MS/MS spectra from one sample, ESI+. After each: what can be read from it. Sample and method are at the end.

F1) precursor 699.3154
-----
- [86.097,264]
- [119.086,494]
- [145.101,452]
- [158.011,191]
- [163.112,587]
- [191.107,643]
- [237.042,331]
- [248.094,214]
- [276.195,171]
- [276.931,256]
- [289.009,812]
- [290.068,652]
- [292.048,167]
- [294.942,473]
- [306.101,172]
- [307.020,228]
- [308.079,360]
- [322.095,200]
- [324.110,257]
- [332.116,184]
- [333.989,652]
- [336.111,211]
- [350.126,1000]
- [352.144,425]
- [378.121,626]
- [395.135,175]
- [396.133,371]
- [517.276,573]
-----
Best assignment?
Small ions: 163.112 C11H15O+, 145.101 C11H13+, 119.086 C9H11+. No formula scored well. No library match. Eluted at 10.7 min.

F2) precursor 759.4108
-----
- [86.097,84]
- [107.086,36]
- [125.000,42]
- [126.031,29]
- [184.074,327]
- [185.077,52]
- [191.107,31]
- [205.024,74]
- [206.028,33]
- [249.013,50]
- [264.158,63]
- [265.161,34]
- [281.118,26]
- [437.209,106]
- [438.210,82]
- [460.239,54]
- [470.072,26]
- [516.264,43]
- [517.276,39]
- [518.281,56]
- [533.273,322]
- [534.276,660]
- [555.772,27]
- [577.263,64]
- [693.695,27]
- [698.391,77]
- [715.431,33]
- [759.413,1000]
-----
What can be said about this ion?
Small ions: 107.086 C8H11+, 86.097 C5H12N+. No formula scored well. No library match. Eluted at 10.7 min.

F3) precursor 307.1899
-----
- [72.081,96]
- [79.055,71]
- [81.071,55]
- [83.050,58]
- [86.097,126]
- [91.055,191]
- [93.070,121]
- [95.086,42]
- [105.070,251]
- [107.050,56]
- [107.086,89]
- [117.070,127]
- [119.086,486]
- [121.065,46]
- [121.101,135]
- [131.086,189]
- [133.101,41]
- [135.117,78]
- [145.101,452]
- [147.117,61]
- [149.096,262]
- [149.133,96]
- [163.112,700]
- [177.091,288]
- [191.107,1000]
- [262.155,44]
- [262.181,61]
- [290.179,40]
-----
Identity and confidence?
Small ions: 163.112 C11H15O+, 149.133 C11H17+, 149.096 C10H13O+, 147.117 C11H15+, 145.101 C11H13+, 135.117 C10H15+, 131.086 C10H11+, 121.101 C9H13+, 119.086 C9H11+, 117.070 C9H9+, 107.086 C8H11+, 107.050 C7H7O+, 105.070 C8H9+, 93.070 C7H9+, 91.055 C7H7+, 86.097 C5H12N+, 79.055 C6H7+. Possible markers: 91.055 (benzyl or tropylium). No formula scored well. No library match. Eluted at 10.8 min.

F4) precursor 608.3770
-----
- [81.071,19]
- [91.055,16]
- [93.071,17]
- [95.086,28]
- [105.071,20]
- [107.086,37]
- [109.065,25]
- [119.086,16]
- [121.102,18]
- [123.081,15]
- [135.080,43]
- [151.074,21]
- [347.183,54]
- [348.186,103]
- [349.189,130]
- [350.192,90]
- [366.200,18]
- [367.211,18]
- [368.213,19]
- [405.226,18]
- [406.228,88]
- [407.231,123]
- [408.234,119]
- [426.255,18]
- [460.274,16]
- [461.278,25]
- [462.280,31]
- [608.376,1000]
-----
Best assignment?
Small ions: 135.080 C9H11O+, 123.081 C8H11O+, 121.102 C9H13+, 119.086 C9H11+, 109.065 C7H9O+, 107.086 C8H11+, 105.071 C8H9+, 91.055 C7H7+. No formula scored well. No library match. Eluted at 10.8 min.

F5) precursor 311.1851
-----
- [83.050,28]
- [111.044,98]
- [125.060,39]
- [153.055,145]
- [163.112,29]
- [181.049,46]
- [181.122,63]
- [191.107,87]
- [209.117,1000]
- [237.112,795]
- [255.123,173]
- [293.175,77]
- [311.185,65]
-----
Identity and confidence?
Ion C17H27O5+, likely [M+H]+ of C17H26O5; structure open. Estimated probability 0.89. Eluted at 11.0 min.
Annotated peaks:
  111.044: C6H7O2+
  153.055: C8H9O3+
  181.049: C9H9O4+
  181.122: C11H17O2+
  191.107: C12H15O2+
  209.117: C12H17O3+
  237.112: C13H17O4+
  255.123: C13H19O5+
  293.175: C17H25O4+
  311.185: C17H27O5+ precursor

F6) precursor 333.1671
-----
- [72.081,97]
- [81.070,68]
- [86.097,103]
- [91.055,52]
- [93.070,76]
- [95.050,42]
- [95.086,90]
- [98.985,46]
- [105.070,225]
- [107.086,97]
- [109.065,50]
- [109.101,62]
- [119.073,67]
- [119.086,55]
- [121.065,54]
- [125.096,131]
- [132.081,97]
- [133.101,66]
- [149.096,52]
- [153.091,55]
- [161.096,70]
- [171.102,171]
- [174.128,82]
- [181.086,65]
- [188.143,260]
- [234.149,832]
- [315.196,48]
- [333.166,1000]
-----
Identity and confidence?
Small ions: 174.128 C12H16N+, 171.102 C9H15O3+, 161.096 C11H13O+, 149.096 C10H13O+, 133.101 C10H13+, 132.081 C9H10N+, 125.096 C8H13O+, 121.065 C8H9O+, 119.086 C9H11+, 109.101 C8H13+, 109.065 C7H9O+, 107.086 C8H11+, 105.070 C8H9+, 95.086 C7H11+, 95.050 C6H7O+, 93.070 C7H9+, 91.055 C7H7+, 86.097 C5H12N+, 81.070 C6H9+. No formula scored well. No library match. Eluted at 11.0 min.

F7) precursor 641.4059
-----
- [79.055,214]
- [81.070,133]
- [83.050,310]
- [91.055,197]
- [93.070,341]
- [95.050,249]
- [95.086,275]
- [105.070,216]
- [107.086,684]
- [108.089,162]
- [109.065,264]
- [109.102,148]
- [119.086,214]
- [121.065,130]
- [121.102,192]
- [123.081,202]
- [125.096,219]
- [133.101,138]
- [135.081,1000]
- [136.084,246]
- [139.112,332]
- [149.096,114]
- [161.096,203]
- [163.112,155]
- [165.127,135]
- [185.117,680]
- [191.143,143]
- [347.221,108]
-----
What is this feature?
Small ions: 165.127 C11H17O+, 163.112 C11H15O+, 161.096 C11H13O+, 149.096 C10H13O+, 139.112 C9H15O+, 135.081 C9H11O+, 133.101 C10H13+, 125.096 C8H13O+, 123.081 C8H11O+, 121.102 C9H13+, 121.065 C8H9O+, 119.086 C9H11+, 109.102 C8H13+, 109.065 C7H9O+, 107.086 C8H11+, 105.070 C8H9+, 95.086 C7H11+, 95.050 C6H7O+, 93.070 C7H9+, 91.055 C7H7+, 83.050 C5H7O+, 81.070 C6H9+, 79.055 C6H7+. Possible markers: 91.055 (benzyl or tropylium). Candidate ion formulas, none certain: C38H57O8+ (score 0.18, explains 92%). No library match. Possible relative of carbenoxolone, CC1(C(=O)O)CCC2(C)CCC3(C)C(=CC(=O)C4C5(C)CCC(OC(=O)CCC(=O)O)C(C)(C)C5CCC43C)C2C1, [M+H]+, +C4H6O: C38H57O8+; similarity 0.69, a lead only. Eluted at 11.0 min.

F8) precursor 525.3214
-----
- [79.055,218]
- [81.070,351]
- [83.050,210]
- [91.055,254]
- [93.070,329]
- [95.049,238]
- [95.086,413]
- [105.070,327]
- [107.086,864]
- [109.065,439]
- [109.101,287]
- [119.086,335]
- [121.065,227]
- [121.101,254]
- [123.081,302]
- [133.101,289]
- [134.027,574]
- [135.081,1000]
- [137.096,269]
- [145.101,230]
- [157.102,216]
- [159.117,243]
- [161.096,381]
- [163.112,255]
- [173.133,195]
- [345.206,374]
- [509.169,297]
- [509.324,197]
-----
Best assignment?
Tentative composition C32H45O6+. Estimated probability 0.61. Eluted at 11.0 min.
Annotated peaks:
  79.055: C6H7+
  81.070: C6H9+
  83.050: C5H7O+
  91.055: C7H7+
  93.070: C7H9+
  95.049: C6H7O+
  95.086: C7H11+
  105.070: C8H9+
  107.086: C8H11+
  109.065: C7H9O+
  109.101: C8H13+
  119.086: C9H11+
  121.065: C8H9O+
  121.101: C9H13+
  123.081: C8H11O+
  133.101: C10H13+
  135.081: C9H11O+
  137.096: C9H13O+
  145.101: C11H13+
  157.102: C12H13+
  159.117: C12H15+
  161.096: C11H13O+
  163.112: C11H15O+
  173.133: C13H17+
  345.206: C21H29O4+

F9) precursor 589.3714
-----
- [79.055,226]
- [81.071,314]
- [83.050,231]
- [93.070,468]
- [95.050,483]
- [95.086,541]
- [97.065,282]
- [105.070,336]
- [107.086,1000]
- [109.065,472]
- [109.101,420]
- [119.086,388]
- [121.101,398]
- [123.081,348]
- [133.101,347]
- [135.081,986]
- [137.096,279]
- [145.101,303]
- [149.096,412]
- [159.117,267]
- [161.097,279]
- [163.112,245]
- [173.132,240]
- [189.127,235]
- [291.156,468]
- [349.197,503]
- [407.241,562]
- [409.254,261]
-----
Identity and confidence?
Small ions: 173.132 C13H17+, 163.112 C11H15O+, 159.117 C12H15+, 149.096 C10H13O+, 145.101 C11H13+, 137.096 C9H13O+, 135.081 C9H11O+, 133.101 C10H13+, 123.081 C8H11O+, 121.101 C9H13+, 119.086 C9H11+, 109.101 C8H13+, 109.065 C7H9O+, 107.086 C8H11+, 105.070 C8H9+, 97.065 C6H9O+, 95.086 C7H11+, 95.050 C6H7O+, 93.070 C7H9+, 83.050 C5H7O+. No formula scored well. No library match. Eluted at 11.1 min.

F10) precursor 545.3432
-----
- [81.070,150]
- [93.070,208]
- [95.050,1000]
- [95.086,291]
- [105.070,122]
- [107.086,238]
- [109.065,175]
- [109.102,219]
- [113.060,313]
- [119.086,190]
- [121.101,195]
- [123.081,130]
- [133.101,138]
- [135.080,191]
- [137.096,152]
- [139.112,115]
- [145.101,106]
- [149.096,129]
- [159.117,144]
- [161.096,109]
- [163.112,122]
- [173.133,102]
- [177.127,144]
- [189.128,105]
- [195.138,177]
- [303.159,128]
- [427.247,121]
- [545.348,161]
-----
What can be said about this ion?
Small ions: 173.133 C13H17+, 163.112 C11H15O+, 159.117 C12H15+, 149.096 C10H13O+, 145.101 C11H13+, 139.112 C9H15O+, 137.096 C9H13O+, 135.080 C9H11O+, 133.101 C10H13+, 123.081 C8H11O+, 121.101 C9H13+, 119.086 C9H11+, 113.060 C6H9O2+, 109.102 C8H13+, 109.065 C7H9O+, 107.086 C8H11+, 105.070 C8H9+, 95.086 C7H11+, 95.050 C6H7O+, 93.070 C7H9+, 81.070 C6H9+. No formula scored well. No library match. Eluted at 11.1 min.

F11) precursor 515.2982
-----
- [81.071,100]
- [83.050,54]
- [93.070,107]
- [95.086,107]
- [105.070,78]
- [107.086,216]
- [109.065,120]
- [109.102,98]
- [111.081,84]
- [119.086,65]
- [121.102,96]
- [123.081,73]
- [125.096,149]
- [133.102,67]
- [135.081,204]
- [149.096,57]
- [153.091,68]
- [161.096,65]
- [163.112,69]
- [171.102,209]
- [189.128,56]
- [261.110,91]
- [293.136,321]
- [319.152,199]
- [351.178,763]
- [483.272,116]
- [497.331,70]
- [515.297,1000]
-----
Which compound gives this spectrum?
Small ions: 171.102 C9H15O3+, 163.112 C11H15O+, 161.096 C11H13O+, 153.091 C9H13O2+, 149.096 C10H13O+, 135.081 C9H11O+, 133.102 C10H13+, 125.096 C8H13O+, 123.081 C8H11O+, 121.102 C9H13+, 119.086 C9H11+, 111.081 C7H11O+, 109.102 C8H13+, 109.065 C7H9O+, 107.086 C8H11+, 105.070 C8H9+, 95.086 C7H11+, 93.070 C7H9+, 83.050 C5H7O+. Candidate ion formulas, none certain: C28H44NaO7+ (score 0.24, explains 92%). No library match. Eluted at 11.1 min.

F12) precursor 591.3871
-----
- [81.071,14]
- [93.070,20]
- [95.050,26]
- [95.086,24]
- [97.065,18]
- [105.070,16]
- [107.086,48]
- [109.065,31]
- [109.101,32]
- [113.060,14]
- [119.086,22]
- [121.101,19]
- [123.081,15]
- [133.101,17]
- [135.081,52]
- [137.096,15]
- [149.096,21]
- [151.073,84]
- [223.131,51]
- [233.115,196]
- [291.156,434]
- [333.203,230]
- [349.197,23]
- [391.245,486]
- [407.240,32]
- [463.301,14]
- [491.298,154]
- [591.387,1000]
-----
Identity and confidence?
Small ions: 135.081 C9H11O+, 109.101 C8H13+, 109.065 C7H9O+, 107.086 C8H11+, 95.050 C6H7O+. Candidate ion formulas, none certain: C32H56NaO8+ (score 0.41, explains 97%). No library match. Eluted at 11.2 min.

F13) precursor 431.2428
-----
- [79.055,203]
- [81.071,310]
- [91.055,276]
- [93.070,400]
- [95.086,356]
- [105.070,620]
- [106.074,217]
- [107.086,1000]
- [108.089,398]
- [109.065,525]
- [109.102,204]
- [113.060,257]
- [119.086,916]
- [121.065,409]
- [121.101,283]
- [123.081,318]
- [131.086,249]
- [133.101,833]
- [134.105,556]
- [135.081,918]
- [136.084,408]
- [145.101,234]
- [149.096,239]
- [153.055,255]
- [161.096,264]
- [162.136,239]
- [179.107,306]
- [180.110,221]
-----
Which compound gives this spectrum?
Ion C25H35O6+, likely [M+H]+ of C25H34O6; structure open. Estimated probability 0.82. Eluted at 11.3 min.
Annotated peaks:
  79.055: C6H7+
  81.071: C6H9+
  91.055: C7H7+
  93.070: C7H9+
  95.086: C7H11+
  105.070: C8H9+
  107.086: C8H11+
  109.065: C7H9O+
  109.102: C8H13+
  113.060: C6H9O2+
  119.086: C9H11+
  121.065: C8H9O+
  121.101: C9H13+
  123.081: C8H11O+
  131.086: C10H11+
  133.101: C10H13+
  135.081: C9H11O+
  145.101: C11H13+
  149.096: C10H13O+
  153.055: C8H9O3+
  161.096: C11H13O+
  179.107: C11H15O2+

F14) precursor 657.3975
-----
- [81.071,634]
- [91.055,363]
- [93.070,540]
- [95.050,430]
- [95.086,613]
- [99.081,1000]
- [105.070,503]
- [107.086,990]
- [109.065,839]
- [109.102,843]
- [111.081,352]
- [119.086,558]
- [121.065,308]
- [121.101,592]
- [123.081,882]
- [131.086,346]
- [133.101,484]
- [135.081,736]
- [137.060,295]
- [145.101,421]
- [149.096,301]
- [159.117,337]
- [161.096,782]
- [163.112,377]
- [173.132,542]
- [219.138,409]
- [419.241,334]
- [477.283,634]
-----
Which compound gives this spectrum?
Small ions: 173.132 C13H17+, 163.112 C11H15O+, 159.117 C12H15+, 149.096 C10H13O+, 145.101 C11H13+, 135.081 C9H11O+, 133.101 C10H13+, 131.086 C10H11+, 123.081 C8H11O+, 121.101 C9H13+, 121.065 C8H9O+, 119.086 C9H11+, 111.081 C7H11O+, 109.102 C8H13+, 109.065 C7H9O+, 107.086 C8H11+, 105.070 C8H9+, 99.081 C6H11O+, 95.086 C7H11+, 95.050 C6H7O+, 93.070 C7H9+, 91.055 C7H7+. Possible markers: 91.055 (benzyl or tropylium). Candidate ion formulas, none certain: C31H62O12P+ (score 0.29, explains 95%); C36H58NaO9+ (score 0.12, explains 95%). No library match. Eluted at 11.3 min.

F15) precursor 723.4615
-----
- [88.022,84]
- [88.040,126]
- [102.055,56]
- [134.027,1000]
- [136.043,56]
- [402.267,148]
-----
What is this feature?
Small ions: 102.055 C4H8NO2+, 88.040 C3H6NO2+. No formula scored well. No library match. Eluted at 11.4 min.

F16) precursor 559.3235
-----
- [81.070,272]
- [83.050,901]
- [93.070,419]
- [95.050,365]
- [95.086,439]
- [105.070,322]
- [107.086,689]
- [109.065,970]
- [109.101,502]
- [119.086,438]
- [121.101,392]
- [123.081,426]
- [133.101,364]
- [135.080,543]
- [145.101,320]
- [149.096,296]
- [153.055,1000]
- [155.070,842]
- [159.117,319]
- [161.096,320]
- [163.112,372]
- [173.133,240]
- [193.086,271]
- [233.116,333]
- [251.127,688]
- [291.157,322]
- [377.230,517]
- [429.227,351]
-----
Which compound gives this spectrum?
Small ions: 173.133 C13H17+, 163.112 C11H15O+, 159.117 C12H15+, 155.070 C8H11O3+, 153.055 C8H9O3+, 149.096 C10H13O+, 145.101 C11H13+, 135.080 C9H11O+, 133.101 C10H13+, 123.081 C8H11O+, 121.101 C9H13+, 119.086 C9H11+, 109.101 C8H13+, 109.065 C7H9O+, 107.086 C8H11+, 105.070 C8H9+, 95.086 C7H11+, 95.050 C6H7O+, 93.070 C7H9+, 83.050 C5H7O+, 81.070 C6H9+. No formula scored well. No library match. Eluted at 11.4 min.

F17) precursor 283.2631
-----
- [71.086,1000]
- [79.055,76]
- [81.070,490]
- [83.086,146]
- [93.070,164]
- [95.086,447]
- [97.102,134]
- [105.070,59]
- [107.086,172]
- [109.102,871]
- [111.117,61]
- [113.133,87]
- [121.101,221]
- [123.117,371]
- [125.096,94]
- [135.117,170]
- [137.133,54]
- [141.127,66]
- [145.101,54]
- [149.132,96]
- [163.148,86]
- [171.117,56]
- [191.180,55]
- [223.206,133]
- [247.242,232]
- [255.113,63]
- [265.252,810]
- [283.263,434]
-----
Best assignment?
Ion C18H35O2+, likely [M+H]+ of C18H34O2; structure open. Estimated probability 0.76. Eluted at 11.5 min.
Annotated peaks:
  71.086: C5H11+
  79.055: C6H7+
  81.070: C6H9+
  83.086: C6H11+
  93.070: C7H9+
  95.086: C7H11+
  97.102: C7H13+
  105.070: C8H9+
  107.086: C8H11+
  109.102: C8H13+
  111.117: C8H15+
  113.133: C8H17+
  121.101: C9H13+
  123.117: C9H15+
  125.096: C8H13O+
  135.117: C10H15+
  137.133: C10H17+
  141.127: C9H17O+
  149.132: C11H17+
  223.206: C15H27O+
  247.242: C18H31+
  265.252: C18H33O+
  283.263: C18H35O2+ precursor

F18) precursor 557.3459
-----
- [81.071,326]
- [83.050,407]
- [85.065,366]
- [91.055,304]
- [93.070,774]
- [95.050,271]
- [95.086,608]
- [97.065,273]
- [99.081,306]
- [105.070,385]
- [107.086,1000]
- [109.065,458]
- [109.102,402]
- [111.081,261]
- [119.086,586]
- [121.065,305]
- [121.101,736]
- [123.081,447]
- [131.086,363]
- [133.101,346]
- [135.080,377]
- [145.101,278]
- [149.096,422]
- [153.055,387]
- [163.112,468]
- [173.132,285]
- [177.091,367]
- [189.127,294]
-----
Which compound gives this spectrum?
Ion C33H49O7+, likely [M+H]+ of C33H48O7; structure open. Estimated probability 0.80. Eluted at 11.6 min.
Annotated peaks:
  81.071: C6H9+
  83.050: C5H7O+
  85.065: C5H9O+
  91.055: C7H7+
  93.070: C7H9+
  95.050: C6H7O+
  95.086: C7H11+
  97.065: C6H9O+
  99.081: C6H11O+
  105.070: C8H9+
  107.086: C8H11+
  109.065: C7H9O+
  109.102: C8H13+
  111.081: C7H11O+
  119.086: C9H11+
  121.065: C8H9O+
  121.101: C9H13+
  123.081: C8H11O+
  131.086: C10H11+
  133.101: C10H13+
  135.080: C9H11O+
  145.101: C11H13+
  149.096: C10H13O+
  153.055: C8H9O3+
  163.112: C11H15O+
  173.132: C13H17+
  177.091: C11H13O2+
  189.127: C13H17O+
Ranked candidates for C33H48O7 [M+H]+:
  Kazusamycin, CCC(C=CC1OC(=O)C=CC1C)=CC(C)CC=CC(C)=CC(CO)C(=O)C(C)C(O)C(C)CC(C)=CC(=O)O, p=0.10
  not listed, p=0.90

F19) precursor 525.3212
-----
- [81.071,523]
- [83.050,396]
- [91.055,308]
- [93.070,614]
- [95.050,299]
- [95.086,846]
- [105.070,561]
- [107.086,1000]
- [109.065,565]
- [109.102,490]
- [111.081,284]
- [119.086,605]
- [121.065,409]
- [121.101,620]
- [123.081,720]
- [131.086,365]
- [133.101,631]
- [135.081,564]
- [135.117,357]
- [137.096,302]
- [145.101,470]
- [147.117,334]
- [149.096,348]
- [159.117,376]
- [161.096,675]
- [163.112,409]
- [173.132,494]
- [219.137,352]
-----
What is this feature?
Tentative composition C32H45O6+. Estimated probability 0.61. Eluted at 11.6 min.
Annotated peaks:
  81.071: C6H9+
  83.050: C5H7O+
  91.055: C7H7+
  93.070: C7H9+
  95.050: C6H7O+
  95.086: C7H11+
  105.070: C8H9+
  107.086: C8H11+
  109.065: C7H9O+
  109.102: C8H13+
  111.081: C7H11O+
  119.086: C9H11+
  121.065: C8H9O+
  121.101: C9H13+
  123.081: C8H11O+
  131.086: C10H11+
  133.101: C10H13+
  135.081: C9H11O+
  135.117: C10H15+
  137.096: C9H13O+
  145.101: C11H13+
  147.117: C11H15+
  149.096: C10H13O+
  159.117: C12H15+
  161.096: C11H13O+
  163.112: C11H15O+
  173.132: C13H17+
  219.137: C14H19O2+

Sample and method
Organism: Streptomyces scabiei
Instrument: Q Exactive
Sample metadata: medium: modified YMS agar; genotype: wild type; extract: ethyl acetate; strain: 87.22
Data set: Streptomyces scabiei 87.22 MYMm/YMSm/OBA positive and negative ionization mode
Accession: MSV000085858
